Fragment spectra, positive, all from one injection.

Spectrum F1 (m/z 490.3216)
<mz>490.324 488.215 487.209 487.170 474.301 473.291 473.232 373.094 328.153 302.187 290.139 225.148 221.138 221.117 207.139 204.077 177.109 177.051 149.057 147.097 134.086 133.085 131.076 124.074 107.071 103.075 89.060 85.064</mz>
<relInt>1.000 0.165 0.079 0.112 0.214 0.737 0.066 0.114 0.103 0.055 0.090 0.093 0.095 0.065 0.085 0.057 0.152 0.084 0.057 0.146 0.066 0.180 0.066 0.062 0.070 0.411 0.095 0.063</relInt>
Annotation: Losses from the precursor: NH3 to 473.291. Small ions: 89.060 C4H9O2+. No confident formula. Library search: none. RT 152 s.

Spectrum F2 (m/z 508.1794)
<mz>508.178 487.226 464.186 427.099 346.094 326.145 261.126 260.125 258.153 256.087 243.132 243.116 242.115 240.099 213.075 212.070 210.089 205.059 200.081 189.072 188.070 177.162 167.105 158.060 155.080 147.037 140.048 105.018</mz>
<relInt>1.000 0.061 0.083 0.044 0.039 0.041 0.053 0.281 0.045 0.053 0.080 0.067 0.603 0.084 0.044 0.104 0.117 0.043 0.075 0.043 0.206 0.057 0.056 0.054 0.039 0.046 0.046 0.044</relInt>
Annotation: C24H30NO11+; most likely C24H29NO11 as [M+H]+. No structure assigned. A better scan would help confirm this. RT 147 s.
Annotated peaks: 105.018: C3H5O4+; 140.048: C10H6N+; 158.060: C10H8NO+; 167.105: C10H15O2+; 177.162: C13H21+; 188.070: C11H10NO2+; 210.089: C14H12NO+; 212.070: C13H10NO2+; 240.099: C15H14NO2+; 242.115: C15H16NO2+; 260.125: C15H18NO3+; 326.145: C12H24NO9+; 427.099: C22H19O9+; 464.186: C23H30NO9+; 508.178: precursor

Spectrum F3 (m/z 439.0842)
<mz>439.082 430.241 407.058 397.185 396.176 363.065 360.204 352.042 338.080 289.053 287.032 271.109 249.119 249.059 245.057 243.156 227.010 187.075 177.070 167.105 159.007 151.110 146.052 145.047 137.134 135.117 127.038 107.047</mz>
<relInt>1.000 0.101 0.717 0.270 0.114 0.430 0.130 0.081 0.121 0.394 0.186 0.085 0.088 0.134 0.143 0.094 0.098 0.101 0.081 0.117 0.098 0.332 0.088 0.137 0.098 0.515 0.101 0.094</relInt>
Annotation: Losses from the precursor: CH4O to 407.058. Small ions: 135.117 C10H15+. Formula candidates: C17H20NaO12+, score 0.13. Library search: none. RT 152 s.

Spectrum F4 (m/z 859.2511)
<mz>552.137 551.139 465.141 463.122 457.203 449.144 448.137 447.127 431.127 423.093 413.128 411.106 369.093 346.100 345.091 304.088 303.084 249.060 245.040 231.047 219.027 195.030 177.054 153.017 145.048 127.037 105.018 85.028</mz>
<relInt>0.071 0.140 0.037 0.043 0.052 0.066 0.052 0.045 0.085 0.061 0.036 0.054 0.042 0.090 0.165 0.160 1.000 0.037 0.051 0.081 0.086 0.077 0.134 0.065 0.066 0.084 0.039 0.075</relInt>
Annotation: C37H47O23+; most likely C37H46O23 as [M+H]+. No structure assigned. Class: Flavonoids. RT 147 s.
Annotated peaks: 85.028: C4H5O2+; 145.048: C6H9O4+; 153.017: C7H5O4+; 177.054: C10H9O3+; 219.027: C11H7O5+; 231.047: C9H11O7+; 303.084: C16H15O6+; 345.091: C25H13O2+; 369.093: C20H17O7+; 411.106: C22H19O8+; 431.127: C29H19O4+; 447.127: C22H23O10+; 449.144: C22H25O10+; 457.203: C22H33O10+; 463.122: C22H23O11+

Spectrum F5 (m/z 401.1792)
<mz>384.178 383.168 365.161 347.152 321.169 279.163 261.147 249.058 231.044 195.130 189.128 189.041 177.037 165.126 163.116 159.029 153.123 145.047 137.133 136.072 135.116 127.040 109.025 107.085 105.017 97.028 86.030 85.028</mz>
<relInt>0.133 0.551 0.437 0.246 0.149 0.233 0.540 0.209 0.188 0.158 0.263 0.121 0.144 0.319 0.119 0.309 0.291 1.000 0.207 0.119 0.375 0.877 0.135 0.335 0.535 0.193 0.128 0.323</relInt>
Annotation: Ion formula C19H29O9+; adduct and structure open. A better scan would help confirm this. RT 154 s.

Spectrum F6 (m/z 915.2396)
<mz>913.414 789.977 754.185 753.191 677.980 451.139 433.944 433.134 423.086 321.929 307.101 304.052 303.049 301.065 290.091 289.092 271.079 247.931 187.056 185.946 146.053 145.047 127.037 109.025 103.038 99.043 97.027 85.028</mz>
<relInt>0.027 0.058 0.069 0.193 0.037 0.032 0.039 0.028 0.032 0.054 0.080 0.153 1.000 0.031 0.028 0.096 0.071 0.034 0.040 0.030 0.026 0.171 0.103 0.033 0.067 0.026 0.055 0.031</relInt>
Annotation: C39H47O25+; most likely C39H46O25 as [M+H]+. No structure assigned. RT 147 s.
Annotated peaks: 97.027: C5H5O2+; 103.038: C4H7O3+; 271.079: C12H15O7+; 289.092: C12H17O8+; 303.049: C15H11O7+; 307.101: C12H19O9+

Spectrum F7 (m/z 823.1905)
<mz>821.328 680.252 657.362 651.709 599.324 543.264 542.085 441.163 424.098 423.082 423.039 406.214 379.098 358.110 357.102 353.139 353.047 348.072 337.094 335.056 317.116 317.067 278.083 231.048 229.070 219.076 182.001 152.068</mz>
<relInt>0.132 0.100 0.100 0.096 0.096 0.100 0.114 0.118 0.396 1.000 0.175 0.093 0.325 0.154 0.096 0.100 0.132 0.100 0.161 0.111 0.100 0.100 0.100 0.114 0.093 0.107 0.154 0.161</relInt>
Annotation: Ion formula C34H40NaO22+; adduct and structure open. A better scan would help confirm this. RT 150 s.
Annotated peaks: 219.076: C14H12NaO+; 229.070: C10H13O6+; 317.067: C9H17O12+; 335.056: C10H16NaO11+; 337.094: C9H21O13+; 357.102: C12H21O12+; 441.163: C26H26NaO5+

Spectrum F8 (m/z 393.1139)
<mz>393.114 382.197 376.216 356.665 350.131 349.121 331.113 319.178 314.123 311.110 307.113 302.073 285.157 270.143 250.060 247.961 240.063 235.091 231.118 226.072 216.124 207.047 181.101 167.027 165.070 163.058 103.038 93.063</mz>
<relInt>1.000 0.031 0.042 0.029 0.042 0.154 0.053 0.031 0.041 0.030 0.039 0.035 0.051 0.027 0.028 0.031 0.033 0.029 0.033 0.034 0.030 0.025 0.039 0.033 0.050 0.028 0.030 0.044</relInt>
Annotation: Ion formula C17H22NaO9+; adduct and structure open. Another ion of the same compound would help confirm this. RT 154 s.

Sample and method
Species: Citrus sinensis
Acquired on: maXis 4G
Study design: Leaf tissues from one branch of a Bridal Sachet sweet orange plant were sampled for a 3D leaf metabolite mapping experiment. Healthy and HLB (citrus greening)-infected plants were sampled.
This injection: material: leaf; extract: ethanol (100%)
Data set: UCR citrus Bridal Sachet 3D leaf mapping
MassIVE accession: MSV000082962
